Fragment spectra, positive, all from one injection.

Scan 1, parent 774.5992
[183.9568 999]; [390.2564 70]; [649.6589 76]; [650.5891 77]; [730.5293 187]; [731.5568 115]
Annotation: Best ion formula, uncertain: C43H85NO8P+. Retention 3396 s.

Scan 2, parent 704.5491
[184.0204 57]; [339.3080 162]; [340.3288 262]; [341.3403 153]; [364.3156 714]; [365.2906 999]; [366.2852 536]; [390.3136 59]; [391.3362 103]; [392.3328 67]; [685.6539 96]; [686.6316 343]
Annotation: Best ion formula, uncertain: C39H77NO7P+. The selected precursor is its M+2 isotope peak. Retention 3462 s.

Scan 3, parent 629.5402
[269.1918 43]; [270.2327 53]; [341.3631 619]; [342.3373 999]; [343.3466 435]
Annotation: Best ion formula, uncertain: C41H71O4+. The selected precursor is its M+2 isotope peak. Retention 3411 s.

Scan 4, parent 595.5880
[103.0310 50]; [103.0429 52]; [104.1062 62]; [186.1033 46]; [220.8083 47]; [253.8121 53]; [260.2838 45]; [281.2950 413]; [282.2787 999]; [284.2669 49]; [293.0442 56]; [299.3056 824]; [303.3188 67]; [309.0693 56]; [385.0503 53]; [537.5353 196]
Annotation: Formula candidates: C36H75N4O2+ 0.41. Retention 3442 s.

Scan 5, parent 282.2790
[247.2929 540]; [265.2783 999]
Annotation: Ion formula C18H36NO+; adduct and structure open. This scan alone may not settle the call. Retention 3409 s.

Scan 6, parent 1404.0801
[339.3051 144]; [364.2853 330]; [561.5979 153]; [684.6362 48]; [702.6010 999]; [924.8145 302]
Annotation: Best ion formula, uncertain: C78H153N2O14P2+. This ion alone may not settle the call. Some main peaks are unassigned, so the spectrum may be mixed. Retention 3466 s.

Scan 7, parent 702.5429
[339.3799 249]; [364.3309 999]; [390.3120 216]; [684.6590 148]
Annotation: Best ion formula, uncertain: C39H77NO7P+. This scan alone may not settle the call. Retention 3457 s.

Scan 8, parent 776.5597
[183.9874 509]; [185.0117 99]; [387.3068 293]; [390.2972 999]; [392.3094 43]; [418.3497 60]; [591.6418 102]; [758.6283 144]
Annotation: Best ion formula, uncertain: C45H79NO7P+. This scan alone may not settle the call. Retention 3427 s.

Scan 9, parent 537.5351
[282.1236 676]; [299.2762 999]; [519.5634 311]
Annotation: Ion formula C34H69N2O2+; adduct and structure open. This scan alone may not settle the call. Some main peaks are unassigned, so the spectrum may be mixed. Retention 3440 s.

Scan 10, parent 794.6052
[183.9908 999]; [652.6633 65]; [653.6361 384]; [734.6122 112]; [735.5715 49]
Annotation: Best ion formula, uncertain: C46H85NO7P+. This scan alone may not settle the call. Retention 3402 s.

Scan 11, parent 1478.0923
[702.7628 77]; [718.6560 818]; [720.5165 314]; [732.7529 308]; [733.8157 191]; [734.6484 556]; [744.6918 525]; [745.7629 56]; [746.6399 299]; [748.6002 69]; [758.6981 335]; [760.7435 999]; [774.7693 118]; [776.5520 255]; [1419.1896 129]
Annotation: Best ion formula, uncertain: C82H156N2NaO14P2+. This ion alone may not settle the call. Some main peaks are unassigned, so the spectrum may be mixed. Retention 3465 s.

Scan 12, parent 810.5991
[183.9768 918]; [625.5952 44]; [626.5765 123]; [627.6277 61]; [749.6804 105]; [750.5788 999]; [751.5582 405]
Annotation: A weak lead: PC 38:4, C46H84NO8P, [M+H]+. This scan alone may not settle the call. Estimated probability 0.53. Retention 3443 s.
Peaks:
  750.5788 C44H81NO6P+ (C2H4O2 lost)

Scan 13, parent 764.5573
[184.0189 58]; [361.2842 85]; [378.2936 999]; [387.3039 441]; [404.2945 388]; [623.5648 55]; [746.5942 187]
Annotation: Best ion formula, uncertain: C44H79NO7P+. Estimated probability 0.65. Retention 3428 s.
Peaks:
  404.2945 C28H38NO+

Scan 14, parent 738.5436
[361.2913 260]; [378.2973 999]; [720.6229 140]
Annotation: Ion formula C42H77NO7P+; adduct and structure open. This scan alone may not settle the call. Retention 3384 s.

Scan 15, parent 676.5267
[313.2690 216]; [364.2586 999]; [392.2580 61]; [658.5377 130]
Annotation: Ion formula C37H75NO7P+; adduct and structure open. This scan alone may not settle the call. Retention 3453 s.

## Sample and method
Species: Homo sapiens
Acquired on: LTQ Orbitrap Velos
Study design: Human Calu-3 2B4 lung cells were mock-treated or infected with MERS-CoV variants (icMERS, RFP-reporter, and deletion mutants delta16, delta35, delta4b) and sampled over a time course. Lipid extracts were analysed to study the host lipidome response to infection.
Method: lipidomics, positive mode
Treatment: MERS-CoV delta4b mutant infection
Material: Calu-3 2B4 cells
Time: 3 hours
Project: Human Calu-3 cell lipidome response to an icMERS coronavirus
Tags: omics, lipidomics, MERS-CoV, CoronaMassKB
